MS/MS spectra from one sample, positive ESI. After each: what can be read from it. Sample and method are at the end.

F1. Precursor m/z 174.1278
174.1276	100.0 (C12H16N+ (precursor))
132.0808	25.6 (C9H10N+ (C3H6 lost))
146.0965	11.8 (C10H12N+ (C2H4 lost))
118.0656	10.7 (C8H8N+ (C4H8 lost))
159.1042	6.3 (C11H13N+•)
144.0809	3.6 (C10H10N+ (C2H6 lost))
145.0886	3.5 (C10H11N+•)
169.0347	2.7
158.0964	2.5 (C11H12N+ (CH4 lost))
106.0654	2.3 (C7H8N+ (C5H8 lost))
131.0727	1.8
120.1371	1.4
88.0215	1.4
63.9966	1.1
[M+H]+ of C12H15N, probably 2,2,4-Trimethyl-1,2-dihydroquinoline, CC1=CC(C)(C)Nc2ccccc21. Likely class: Quinolines and derivatives. RT = 11.7 min.
Chance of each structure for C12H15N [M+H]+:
2,2,4-Trimethyl-1,2-dihydroquinoline, CC1=CC(C)(C)Nc2ccccc21: 0.86
none of these: 0.14

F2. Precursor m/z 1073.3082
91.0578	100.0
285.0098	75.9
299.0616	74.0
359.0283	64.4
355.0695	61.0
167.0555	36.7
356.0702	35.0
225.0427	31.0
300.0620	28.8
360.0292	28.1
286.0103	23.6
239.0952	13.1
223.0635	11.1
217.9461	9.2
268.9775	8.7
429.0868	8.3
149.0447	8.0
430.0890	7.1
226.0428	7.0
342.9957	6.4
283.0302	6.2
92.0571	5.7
Likely siloxane background ion. RT = 12.2 min

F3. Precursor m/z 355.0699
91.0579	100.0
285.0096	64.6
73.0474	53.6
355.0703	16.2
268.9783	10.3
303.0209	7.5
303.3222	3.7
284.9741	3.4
Likely siloxane background ion. RT = 12.1 min

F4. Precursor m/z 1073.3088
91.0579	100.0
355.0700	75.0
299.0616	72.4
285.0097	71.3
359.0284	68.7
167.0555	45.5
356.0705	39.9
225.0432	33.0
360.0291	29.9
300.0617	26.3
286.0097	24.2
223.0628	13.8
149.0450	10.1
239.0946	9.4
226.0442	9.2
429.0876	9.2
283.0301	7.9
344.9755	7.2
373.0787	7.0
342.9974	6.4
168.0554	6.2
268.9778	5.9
Likely siloxane background ion. RT = 12.1 min

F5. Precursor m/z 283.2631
268.9771	100.0
69.0705	85.7 (C5H9+)
57.0706	76.3 (C4H9+)
95.0860	66.6 (C7H11+ (C11H24O2 lost))
83.0862	63.7 (C6H11+)
81.0703	63.3 (C6H9+)
71.0862	58.9 (C5H11+)
109.1013	47.1 (C8H13+ (C10H22O2 lost))
107.0858	43.1 (C8H11+ (C10H24O2 lost))
121.1013	41.0 (C9H13+ (C9H22O2 lost))
97.1020	38.2 (C7H13+ (C11H22O2 lost))
135.1174	34.4 (C10H15+ (C8H20O2 lost))
67.0550	32.1 (C5H7+)
93.0703	28.5 (C7H9+ (C11H26O2 lost))
55.0550	27.7 (C4H7+)
85.1018	24.3 (C6H13+ (C12H22O2 lost))
149.1326	23.8 (C11H17+ (C7H18O2 lost))
218.7436	22.7
141.1277	21.2 (C9H17O+ (C9H18O lost))
97.0652	20.0 (C6H9O+ (C12H26O lost))
111.1172	19.2 (C8H15+ (C10H20O2 lost))
218.7689	18.3
Ion formula C18H35O2+; adduct and structure open. Likely class: Fatty Acyls. RT = 12.1 min

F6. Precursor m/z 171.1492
89.0714	100.0 (C3H9N2O+ (C6H10 lost))
171.1493	89.6 (C9H19N2O+ (precursor))
72.0450	84.5 (C3H6NO+ (C6H13N lost))
83.0861	26.2 (C6H11+ (C3H8N2O lost))
55.0550	11.1 (C4H7+ (C5H12N2O lost))
69.0706	8.4 (C5H9+ (C4H10N2O lost))
135.1167	3.2
Likely formula C9H18N2O ([M+H]+, ion C9H19N2O+). RT = 11.8 min.
Chance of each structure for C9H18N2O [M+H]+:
3-Cyclohexyl-1,1-dimethylurea, CN(C)C(=O)NC1CCCCC1: 0.28
none of these: 0.72

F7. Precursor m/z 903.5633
537.2499	100.0 (C32H33N4O4+)
503.2438	93.2 (C31H35O6+)
538.2572	90.8 (C29H36N3O7+)
625.2668	85.3 (C35H37N4O7+)
565.2451	75.2 (C33H33N4O5+)
521.2552	44.8
607.2574	36.2 (C35H35N4O6+)
581.2798	31.2 (C36H39NO6+•)
465.2299	26.5 (C29H29N4O2+)
217.9866	22.7
493.2591	21.7 (C30H37O6+)
547.2319	19.3 (C30H33N3O7+•)
451.2102	17.5 (C25H29N3O5+•)
523.2325	12.5 (C28H33N3O7+•)
903.5553	12.3 (C55H75N4O7+ (precursor))
885.5505	12.1
477.2678	9.3
606.2452	8.9
303.3363	8.6
494.2688	7.4
69.0706	6.4 (C5H9+)
223.8784	6.1
[M+H]+ of C55H74N4O7; a weak lead is C=Cc1c(C)c2cc3nc(c4c5nc(cc6[nH]c(cc1[nH]2)c(C)c6CC)C(C)=C5C(=O)OC4(O)C(=O)OC)C(CCC(=O)OCC=C(C)CCCC(C)CCCC(C)CCCC(C)C)C3C or something close to it. Likely class: Tetrapyrroles and derivatives. RT = 12.1 min.
Chance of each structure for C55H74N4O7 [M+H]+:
C=Cc1c(C)c2cc3nc(c4c5nc(cc6[nH]c(cc1[nH]2)c(C)c6CC)C(C)=C5C(=O)OC4(O)C(=O)OC)C(CCC(=O)OCC=C(C)CCCC(C)CCCC(C)CCCC(C)C)C3C: 0.60
none of these: 0.40

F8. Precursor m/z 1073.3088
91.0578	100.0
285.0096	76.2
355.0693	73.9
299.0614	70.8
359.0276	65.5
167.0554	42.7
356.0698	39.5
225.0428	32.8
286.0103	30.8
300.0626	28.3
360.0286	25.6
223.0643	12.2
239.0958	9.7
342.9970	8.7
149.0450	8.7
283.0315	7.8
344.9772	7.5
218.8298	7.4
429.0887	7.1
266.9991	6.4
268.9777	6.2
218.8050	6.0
Likely siloxane background ion. RT = 12.0 min

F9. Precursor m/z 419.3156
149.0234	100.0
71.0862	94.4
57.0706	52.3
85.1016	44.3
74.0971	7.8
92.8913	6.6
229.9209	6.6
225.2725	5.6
By mass alone: 149.0234 C8H5O3+, 85.1016 C6H13+, 74.0971 C4H12N+. RT = 12.0 min

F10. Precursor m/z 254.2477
83.0860	100.0 (C6H11+ (C10H21NO lost))
69.0705	92.2 (C5H9+ (C11H23NO lost))
97.1016	67.4 (C7H13+ (C9H19NO lost))
254.2477	58.4 (C16H32NO+ (precursor))
57.0706	52.9 (C4H9+ (C12H23NO lost))
81.0704	37.2 (C6H9+ (C10H23NO lost))
219.2107	35.5 (C16H27+ (H2O + NH3 lost))
71.0862	35.2 (C5H11+ (C11H21NO lost))
95.0860	33.9 (C7H11+ (C9H21NO lost))
55.0549	32.6 (C4H7+ (C12H25NO lost))
135.1169	31.8 (C10H15+ (C6H17NO lost))
100.0760	30.8 (C5H10NO+ (C11H22 lost))
114.0916	29.6 (C6H12NO+ (C10H20 lost))
121.1014	27.3 (C9H13+ (C7H19NO lost))
237.2209	26.8
111.1170	24.9 (C8H15+ (C8H17NO lost))
97.0652	24.5 (C6H9O+ (C10H23N lost))
111.0807	23.0 (C7H11O+ (C9H21N lost))
149.1327	22.5
109.1015	22.4 (C8H13+ (C8H19NO lost))
107.0859	19.3 (C8H11+ (C8H21NO lost))
93.0703	17.7 (C7H9+ (C9H23NO lost))
Likely formula C16H31NO ([M+H]+, ion C16H32NO+). Likely class: Fatty Acyls. RT = 12.2 min

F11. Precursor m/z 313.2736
57.0706	100.0 (C4H9+)
71.0862	76.8 (C5H11+)
313.2738	51.3 (C19H37O3+ (precursor))
85.1017	48.3 (C6H13+)
95.0860	41.1 (C7H11+)
57.0342	31.1 (C3H5O+)
81.0704	28.0 (C6H9+)
83.0861	22.3 (C6H11+)
109.1014	20.5 (C8H13+)
69.0706	18.0 (C5H9+)
67.0549	16.9 (C5H7+)
97.1016	9.7 (C7H13+)
123.1171	9.7 (C9H15+ (C10H22O3 lost))
107.0862	7.3 (C8H11+)
257.2479	7.2 (C16H33O2+ (C3H4O lost))
55.0550	6.3 (C4H7+)
95.0498	5.7 (C6H7O+)
103.0754	5.6 (C5H11O2+)
267.1755	5.5
211.1468	5.2
267.2119	4.6
89.0602	4.5
Likely the lipid MG 16:0 (C19H38O4, [M+H-H2O]+). RT = 12.0 min

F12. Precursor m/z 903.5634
537.2502	100.0 (C32H33N4O4+)
503.2422	94.6 (C29H33N3O5+•)
565.2447	91.8 (C33H33N4O5+)
625.2664	85.5 (C35H37N4O7+)
538.2560	81.0 (C29H36N3O7+)
521.2561	50.5
607.2507	33.1
581.2711	30.7
465.2257	20.8 (C26H31N3O5+•)
547.2308	19.4
885.5436	13.6
903.5542	13.5
451.2136	12.3
493.2637	11.1 (C36H33N2+)
523.2330	11.0 (C28H33N3O7+•)
466.2368	10.9
606.2484	10.7
224.2541	9.2
509.2181	8.5
491.2127	7.9 (C35H27N2O+)
492.2145	7.7 (C27H30N3O6+)
494.2661	7.2 (C28H36N3O5+)
[M+H]+ of C55H74N4O7; a weak lead is C=Cc1c(C)c2cc3nc(c4c5nc(cc6[nH]c(cc1[nH]2)c(C)c6CC)C(C)=C5C(=O)OC4(O)C(=O)OC)C(CCC(=O)OCC=C(C)CCCC(C)CCCC(C)CCCC(C)C)C3C or something close to it. Likely class: Tetrapyrroles and derivatives. RT = 12.0 min.
Chance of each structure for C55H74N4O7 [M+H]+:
C=Cc1c(C)c2cc3nc(c4c5nc(cc6[nH]c(cc1[nH]2)c(C)c6CC)C(C)=C5C(=O)OC4(O)C(=O)OC)C(CCC(=O)OCC=C(C)CCCC(C)CCCC(C)CCCC(C)C)C3C: 0.60
none of these: 0.40

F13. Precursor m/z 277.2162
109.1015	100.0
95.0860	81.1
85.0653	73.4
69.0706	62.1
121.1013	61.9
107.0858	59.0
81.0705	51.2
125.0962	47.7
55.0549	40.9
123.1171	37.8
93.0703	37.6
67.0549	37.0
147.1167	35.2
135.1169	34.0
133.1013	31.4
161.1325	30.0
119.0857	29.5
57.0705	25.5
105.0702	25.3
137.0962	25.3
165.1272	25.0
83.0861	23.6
Ranked ion formulas (unconfirmed): C18H29O2+ (score 0.93, explains 76%). Under C18H29O2+: fragments: 165.1272 C11H17O+, 161.1325 C12H17+, 147.1167 C11H15+, 137.0962 C9H13O+, 135.1169 C10H15+, 133.1013 C10H13+, 125.0962 C8H13O+, 123.1171 C9H15+, 121.1013 C9H13+, 119.0857 C9H11+, 109.1015 C8H13+, 107.0858 C8H11+, 105.0702 C8H9+, 95.0860 C7H11+, 93.0703 C7H9+, 85.0653 C5H9O+, 83.0861 C6H11+, 81.0705 C6H9+, 69.0706 C5H9+, 67.0549 C5H7+, 57.0705 C4H9+, 55.0549 C4H7+. RT = 11.5 min

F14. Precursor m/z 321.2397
321.2399	100.0 (C18H34NaO3+ (precursor))
179.1070	12.9
263.1992	10.4 (C15H28NaO2+ (C3H6O lost))
121.1018	8.6 (C9H13+)
93.0703	8.4 (C7H9+)
95.0860	8.4 (C7H11+)
109.1016	8.3 (C8H13+)
69.0705	7.7 (C5H9+)
81.0706	6.8 (C6H9+)
149.0976	5.6
85.0655	5.6 (C5H9O+)
67.0546	5.2 (C5H7+)
57.0706	5.1 (C4H9+)
105.0700	4.9 (C8H9+)
83.0860	4.8 (C6H11+)
187.1478	4.8
79.0552	4.6 (C6H7+)
251.1101	4.4
63.9132	4.1
Tentative composition C18H34NaO3+. Another ion of the same compound would help confirm this. RT = 12.0 min

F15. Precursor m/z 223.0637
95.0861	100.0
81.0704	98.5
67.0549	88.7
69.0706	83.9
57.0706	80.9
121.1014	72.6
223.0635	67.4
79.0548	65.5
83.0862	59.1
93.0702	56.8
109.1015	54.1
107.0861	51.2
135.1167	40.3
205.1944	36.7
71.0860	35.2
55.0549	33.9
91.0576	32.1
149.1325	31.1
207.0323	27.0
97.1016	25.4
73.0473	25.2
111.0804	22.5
By mass alone: 111.0804 C7H11O+, 107.0861 C8H11+, 97.1016 C7H13+, 95.0861 C7H11+, 93.0702 C7H9+, 83.0862 C6H11+, 81.0704 C6H9+, 79.0548 C6H7+, 71.0860 C5H11+. RT = 11.7 min

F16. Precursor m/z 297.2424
81.0704	100.0 (C6H9+)
95.0860	73.7 (C7H11+)
283.0300	70.4
69.0704	66.5 (C5H9+)
279.2310	60.4
109.1015	48.2 (C8H13+ (C10H20O3 lost))
121.1016	46.9 (C9H13+ (C9H20O3 lost))
93.0700	45.6 (C7H9+)
57.0706	44.2 (C4H9+)
83.0861	40.0 (C6H11+)
67.0548	38.5 (C5H7+)
107.0859	30.7 (C8H11+ (C10H22O3 lost))
71.0862	26.9 (C5H11+)
266.9992	26.3
135.1168	25.3 (C10H15+ (C8H18O3 lost))
97.1015	23.1 (C7H13+)
125.0962	21.0 (C8H13O+ (C10H20O2 lost))
222.2028	19.6
123.1169	19.4 (C9H15+ (C9H18O3 lost))
111.1170	18.6 (C8H15+ (C10H18O3 lost))
149.1322	17.8 (C11H17+ (C7H16O3 lost))
55.0548	17.1 (C4H7+)
Tentatively the lipid FA 18:1;O2 (C18H34O4, [M+H-H2O]+). RT = 11.7 min

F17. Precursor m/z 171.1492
89.0714	100.0 (C3H9N2O+ (C6H10 lost))
171.1492	91.8 (C9H19N2O+ (precursor))
72.0450	91.0 (C3H6NO+ (C6H13N lost))
83.0860	29.2 (C6H11+ (C3H8N2O lost))
69.0705	18.3 (C5H9+ (C4H10N2O lost))
55.0549	15.3 (C4H7+ (C5H12N2O lost))
135.1167	5.9
148.9770	4.6
97.0651	3.8
95.0858	3.3
107.0858	3.3
153.1275	3.3
[M+H]+ of C9H18N2O; a weak lead is 3-Cyclohexyl-1,1-dimethylurea, CN(C)C(=O)NC1CCCCC1 or something close to it. RT = 11.5 min.
Chance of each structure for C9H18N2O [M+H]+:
3-Cyclohexyl-1,1-dimethylurea, CN(C)C(=O)NC1CCCCC1: 0.30
none of these: 0.70

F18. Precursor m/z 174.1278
174.1277	100.0 (C12H16N+ (precursor))
132.0809	22.8 (C9H10N+ (C3H6 lost))
118.0654	12.1 (C8H8N+ (C4H8 lost))
146.0962	9.9 (C10H12N+ (C2H4 lost))
159.1043	6.0 (C11H13N+•)
145.0886	5.1 (C10H11N+•)
169.0348	4.3
158.0967	3.4 (C11H12N+ (CH4 lost))
106.0651	2.7 (C7H8N+ (C5H8 lost))
131.0729	2.1
144.0806	1.9 (C10H10N+ (C2H6 lost))
57.0705	1.8 (C4H9+ (C8H7N lost))
124.8891	1.5
82.8897	1.5
91.0088	1.4
[M+H]+ of C12H15N, probably 2,2,4-Trimethyl-1,2-dihydroquinoline, CC1=CC(C)(C)Nc2ccccc21. Likely class: Quinolines and derivatives. RT = 11.8 min.
Chance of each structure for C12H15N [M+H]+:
2,2,4-Trimethyl-1,2-dihydroquinoline, CC1=CC(C)(C)Nc2ccccc21: 0.85
none of these: 0.15

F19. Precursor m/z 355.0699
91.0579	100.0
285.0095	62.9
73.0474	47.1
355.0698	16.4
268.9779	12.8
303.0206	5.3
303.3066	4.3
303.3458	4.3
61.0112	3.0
Likely siloxane background ion. RT = 11.9 min

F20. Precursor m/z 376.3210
74.0970	100.0 (C4H12N+)
57.0705	11.9 (C4H9+)
303.3274	3.5
139.1118	3.4
238.0892	3.3
Tentative composition C24H42NO2+. RT = 11.4 min

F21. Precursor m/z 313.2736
57.0706	100.0 (C4H9+)
253.1949	80.6
71.0862	72.6 (C5H11+)
313.2736	63.0 (C19H37O3+ (precursor))
95.0860	49.4 (C7H11+)
85.1016	43.9 (C6H13+)
81.0704	37.5 (C6H9+)
57.0340	34.8 (C3H5O+)
83.0860	31.4 (C6H11+)
69.0706	23.9 (C5H9+)
109.1021	23.6 (C8H13+)
211.1478	21.6
67.0547	21.1 (C5H7+)
97.1016	14.7 (C7H13+)
173.1322	12.6
155.0850	12.5
159.1163	12.2 (C12H15+ (C7H22O3 lost))
131.9743	11.6
133.1012	9.4 (C10H13+ (C9H24O3 lost))
169.1008	9.0
55.0547	8.9 (C4H7+)
257.2483	8.7 (C16H33O2+ (C3H4O lost))
Likely the lipid MG 16:0 (C19H38O4, [M+H-H2O]+). RT = 11.9 min

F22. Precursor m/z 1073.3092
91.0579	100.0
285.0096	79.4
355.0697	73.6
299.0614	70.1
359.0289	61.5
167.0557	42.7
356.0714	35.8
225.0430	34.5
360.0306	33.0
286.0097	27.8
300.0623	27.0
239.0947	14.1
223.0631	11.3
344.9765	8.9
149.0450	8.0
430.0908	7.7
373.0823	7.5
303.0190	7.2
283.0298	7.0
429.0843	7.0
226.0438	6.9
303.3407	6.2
Likely siloxane background ion. RT = 11.9 min

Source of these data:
Species: Mastigocladus laminosus SAG 4.840
MS platform: Q Exactive HF
Study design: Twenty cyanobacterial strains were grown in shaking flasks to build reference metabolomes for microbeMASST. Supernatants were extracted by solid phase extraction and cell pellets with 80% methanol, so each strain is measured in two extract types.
Extract: solid phase extraction
Setting: shaking flask culture
Material: culture supernatant
Project: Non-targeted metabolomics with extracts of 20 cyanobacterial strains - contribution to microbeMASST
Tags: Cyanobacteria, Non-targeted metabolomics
